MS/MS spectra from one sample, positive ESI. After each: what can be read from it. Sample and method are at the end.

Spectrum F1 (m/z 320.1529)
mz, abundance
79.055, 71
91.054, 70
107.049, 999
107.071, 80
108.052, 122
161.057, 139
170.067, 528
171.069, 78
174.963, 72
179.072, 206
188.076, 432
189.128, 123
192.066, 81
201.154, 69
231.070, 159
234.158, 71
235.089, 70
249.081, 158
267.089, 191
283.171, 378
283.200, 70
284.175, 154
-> Fragments with one fitting formula: 91.054 C7H7+, 79.055 C6H7+. No formula scored well. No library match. Observed at 267 s.

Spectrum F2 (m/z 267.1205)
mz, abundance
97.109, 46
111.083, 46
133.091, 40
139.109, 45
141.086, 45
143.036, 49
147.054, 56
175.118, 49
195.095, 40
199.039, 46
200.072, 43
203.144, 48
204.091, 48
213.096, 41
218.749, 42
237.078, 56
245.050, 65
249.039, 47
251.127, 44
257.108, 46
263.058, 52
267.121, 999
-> Tentative composition C12H20NaO5+. This ion alone may not settle the call. Observed at 205 s.

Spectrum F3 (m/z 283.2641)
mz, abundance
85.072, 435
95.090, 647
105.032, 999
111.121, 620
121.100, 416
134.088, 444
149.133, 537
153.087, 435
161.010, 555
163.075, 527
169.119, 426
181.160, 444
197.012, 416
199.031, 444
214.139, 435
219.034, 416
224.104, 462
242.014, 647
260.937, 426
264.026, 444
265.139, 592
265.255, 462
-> Mass differences fit H2O to 265.255. Fragment formulas: 265.255 C18H33O+, 181.160 C12H21O+, 149.133 C11H17+. Tentative composition C18H35O2+. Much of the strong signal is not assigned to this ion. Observed at 98 s.

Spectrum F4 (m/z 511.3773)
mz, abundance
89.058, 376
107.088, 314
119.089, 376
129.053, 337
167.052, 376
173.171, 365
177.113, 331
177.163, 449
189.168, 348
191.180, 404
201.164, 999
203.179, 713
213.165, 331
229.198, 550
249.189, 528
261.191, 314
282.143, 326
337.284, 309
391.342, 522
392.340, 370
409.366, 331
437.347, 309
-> Fragment formulas: 203.179 C15H23+, 201.164 C15H21+. Tentative composition C33H51O4+. Much of the strong signal is not assigned to this ion. Observed at 492 s.

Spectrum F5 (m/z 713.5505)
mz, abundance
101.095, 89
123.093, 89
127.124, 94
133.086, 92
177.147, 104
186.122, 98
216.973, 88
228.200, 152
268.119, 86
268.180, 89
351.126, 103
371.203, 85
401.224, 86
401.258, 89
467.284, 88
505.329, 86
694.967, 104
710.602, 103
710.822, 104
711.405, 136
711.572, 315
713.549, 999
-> Fragments with one fitting formula: 127.124 C7H15N2+, 123.093 C7H11N2+. No formula scored well. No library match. Observed at 581 s.

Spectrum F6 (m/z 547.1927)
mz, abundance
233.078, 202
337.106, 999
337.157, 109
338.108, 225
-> Ranked ion formulas (unconfirmed): C26H31N2O11+, score 0.10. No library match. Observed at 205 s.

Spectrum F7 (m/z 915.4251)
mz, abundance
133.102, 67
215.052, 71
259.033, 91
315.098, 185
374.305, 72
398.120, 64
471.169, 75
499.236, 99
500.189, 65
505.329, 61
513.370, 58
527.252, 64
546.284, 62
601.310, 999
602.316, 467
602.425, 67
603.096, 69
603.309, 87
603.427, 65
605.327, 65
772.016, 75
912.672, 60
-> Assigned ions: 601.310 C26H49O15+, 133.102 C10H13+. Tentative composition C44H67O20+. (p = 0.55). Observed at 457 s.

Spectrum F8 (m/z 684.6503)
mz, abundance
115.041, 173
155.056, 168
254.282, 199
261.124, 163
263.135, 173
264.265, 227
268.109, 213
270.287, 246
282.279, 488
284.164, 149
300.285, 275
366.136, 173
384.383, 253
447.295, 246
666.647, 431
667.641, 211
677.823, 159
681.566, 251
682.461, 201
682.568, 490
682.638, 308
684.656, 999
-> Peaks explained: 384.383 C24H50NO2+, 282.279 C18H36NO+. Tentative composition C42H86NO5+. Observed at 536 s.

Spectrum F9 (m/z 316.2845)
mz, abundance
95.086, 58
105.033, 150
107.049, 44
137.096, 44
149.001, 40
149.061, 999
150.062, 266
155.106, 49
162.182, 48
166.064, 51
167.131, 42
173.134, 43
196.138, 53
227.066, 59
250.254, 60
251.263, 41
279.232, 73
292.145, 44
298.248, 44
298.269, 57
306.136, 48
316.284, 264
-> Tentative composition C18H38NO3+. This scan alone may not settle the call. Observed at 315 s.

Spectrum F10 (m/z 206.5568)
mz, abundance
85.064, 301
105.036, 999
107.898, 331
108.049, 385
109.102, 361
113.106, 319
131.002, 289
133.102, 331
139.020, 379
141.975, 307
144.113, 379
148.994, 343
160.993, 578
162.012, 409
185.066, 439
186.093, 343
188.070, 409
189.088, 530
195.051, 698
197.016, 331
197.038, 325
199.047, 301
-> No formula scored well. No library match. Observed at 214 s.

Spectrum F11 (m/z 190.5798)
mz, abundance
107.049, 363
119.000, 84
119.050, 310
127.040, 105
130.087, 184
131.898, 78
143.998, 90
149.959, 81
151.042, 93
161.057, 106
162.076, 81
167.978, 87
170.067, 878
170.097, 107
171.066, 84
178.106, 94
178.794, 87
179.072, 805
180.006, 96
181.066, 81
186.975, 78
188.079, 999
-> No formula scored well. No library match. Observed at 271 s.

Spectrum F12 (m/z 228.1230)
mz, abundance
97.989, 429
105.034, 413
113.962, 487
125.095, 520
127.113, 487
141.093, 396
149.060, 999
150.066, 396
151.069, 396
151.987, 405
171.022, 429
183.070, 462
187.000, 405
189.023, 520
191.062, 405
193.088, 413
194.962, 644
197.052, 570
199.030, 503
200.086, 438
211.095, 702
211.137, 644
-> Mass differences fit NH3 to 211.095. Tentative composition C11H18NO4+. Much of the strong signal is not assigned to this ion. Observed at 105 s.

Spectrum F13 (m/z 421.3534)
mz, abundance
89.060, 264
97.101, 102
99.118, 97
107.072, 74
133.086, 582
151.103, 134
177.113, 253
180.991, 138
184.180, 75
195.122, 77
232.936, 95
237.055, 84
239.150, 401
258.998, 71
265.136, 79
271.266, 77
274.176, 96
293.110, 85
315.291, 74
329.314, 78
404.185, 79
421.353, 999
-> Assigned ions: 239.150 C10H23O6+, 195.122 C8H19O5+, 99.118 C7H15+, 97.101 C7H13+. Ion C23H49O6+, likely [M+H]+ of C23H48O6; structure open. Likely class: Organooxygen compounds. (p = 0.79). Observed at 410 s.
Chance of each structure for C23H48O6 [M+H]+: 30% 2-[2-[2-[2-(2-tridecoxyethoxy)ethoxy]ethoxy]ethoxy]ethanol, CCCCCCCCCCCCCOCCOCCOCCOCCOCCO | 8% CCCCCCCOCCOCCOCCOCCOCCOCCCCCC | 6% CCCCCCCCOCCOCCOCCOCCOCCOCCCCC | 4% CCCCCCCC(CCCCC)OCCOCCOCCOCCOCCO | 3% CCCCCCCCC(CCCC)OCCOCCOCCOCCOCCO | 49% other

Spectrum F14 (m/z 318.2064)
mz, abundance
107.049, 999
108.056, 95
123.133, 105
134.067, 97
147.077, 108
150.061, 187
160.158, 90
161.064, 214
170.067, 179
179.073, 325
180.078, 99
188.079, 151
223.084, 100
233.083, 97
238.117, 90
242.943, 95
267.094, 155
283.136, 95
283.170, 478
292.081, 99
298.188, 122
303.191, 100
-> Mass differences fit H2O + NH3 to 283.170. Fragment formulas: 283.170 C19H23O2+, 107.049 C7H7O+. Tentative composition C19H28NO3+. Much of the strong signal is not assigned to this ion. Observed at 267 s.

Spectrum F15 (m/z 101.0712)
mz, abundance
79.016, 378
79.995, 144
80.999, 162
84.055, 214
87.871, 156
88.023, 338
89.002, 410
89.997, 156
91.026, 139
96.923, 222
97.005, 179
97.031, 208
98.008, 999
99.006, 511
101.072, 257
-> Tentative composition C4H9N2O+. This spectrum alone may not be enough to confirm it. Much of the strong signal is not assigned to this ion. Observed at 598 s.

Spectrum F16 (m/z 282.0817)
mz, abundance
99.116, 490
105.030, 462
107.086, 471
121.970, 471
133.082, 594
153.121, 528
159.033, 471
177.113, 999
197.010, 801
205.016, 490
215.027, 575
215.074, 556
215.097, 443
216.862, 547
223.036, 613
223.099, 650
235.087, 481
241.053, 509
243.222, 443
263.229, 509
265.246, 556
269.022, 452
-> Fragments with one fitting formula: 107.086 C8H11+. No formula scored well. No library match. Observed at 109 s.

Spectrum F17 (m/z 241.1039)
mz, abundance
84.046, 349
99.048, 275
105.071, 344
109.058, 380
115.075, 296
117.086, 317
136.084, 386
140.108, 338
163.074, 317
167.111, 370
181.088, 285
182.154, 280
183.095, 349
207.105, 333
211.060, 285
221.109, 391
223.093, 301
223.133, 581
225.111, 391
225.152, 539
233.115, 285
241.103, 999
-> Mass differences fit H2O to 223.093. Tentative composition C10H18NaO5+. This ion alone may not settle the call. Much of the strong signal is not assigned to this ion. Observed at 177 s.

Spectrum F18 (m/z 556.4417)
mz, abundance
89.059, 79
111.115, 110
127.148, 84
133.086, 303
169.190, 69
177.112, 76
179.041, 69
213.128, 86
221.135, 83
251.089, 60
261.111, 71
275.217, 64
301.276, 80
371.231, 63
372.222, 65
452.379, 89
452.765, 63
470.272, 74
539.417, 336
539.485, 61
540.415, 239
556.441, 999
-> Mass differences fit NH3 to 539.417. Tentative composition C28H62NO9+. (p = 0.90). Observed at 388 s.

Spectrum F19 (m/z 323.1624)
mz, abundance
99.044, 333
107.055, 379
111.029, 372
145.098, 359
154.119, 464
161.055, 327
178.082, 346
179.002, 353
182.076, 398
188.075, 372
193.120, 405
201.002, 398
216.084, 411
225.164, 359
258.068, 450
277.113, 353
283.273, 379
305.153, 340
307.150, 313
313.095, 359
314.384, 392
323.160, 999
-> Mass differences fit H2O to 305.153. Tentative composition C19H24NaO3+. This ion alone may not settle the call. Much of the strong signal is not assigned to this ion. Observed at 269 s.

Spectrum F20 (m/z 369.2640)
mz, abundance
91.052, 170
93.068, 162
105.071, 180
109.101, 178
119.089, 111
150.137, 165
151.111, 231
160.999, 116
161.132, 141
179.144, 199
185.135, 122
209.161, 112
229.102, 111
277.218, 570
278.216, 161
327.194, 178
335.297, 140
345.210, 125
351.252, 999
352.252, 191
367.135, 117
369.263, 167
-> Mass differences fit H2O to 351.252. Assigned ions: 351.252 C21H35O4+, 277.218 C18H29O2+, 179.144 C12H19O+, 151.111 C10H15O+, 109.101 C8H13+, 105.071 C8H9+. Tentative composition C21H37O5+. (p = 0.83). Observed at 350 s.

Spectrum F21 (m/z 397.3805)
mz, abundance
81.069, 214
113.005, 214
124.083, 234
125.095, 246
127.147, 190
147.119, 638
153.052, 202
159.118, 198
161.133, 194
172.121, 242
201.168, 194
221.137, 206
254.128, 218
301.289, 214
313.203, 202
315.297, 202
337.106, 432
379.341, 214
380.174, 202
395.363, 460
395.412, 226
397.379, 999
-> Fragments with one fitting formula: 161.133 C12H17+, 159.118 C12H15+. No formula scored well. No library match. Observed at 508 s.

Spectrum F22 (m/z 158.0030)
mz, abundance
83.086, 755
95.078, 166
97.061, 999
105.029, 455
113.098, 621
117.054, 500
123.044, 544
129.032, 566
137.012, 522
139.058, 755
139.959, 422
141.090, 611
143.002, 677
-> No formula scored well. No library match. Observed at 113 s.

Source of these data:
Sample origin: Homo sapiens
Mass spectrometer: maXis (Bruker Daltonics maXis series)
Preparation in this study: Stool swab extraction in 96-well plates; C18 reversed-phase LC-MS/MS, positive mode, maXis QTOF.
Material: human stool
Title: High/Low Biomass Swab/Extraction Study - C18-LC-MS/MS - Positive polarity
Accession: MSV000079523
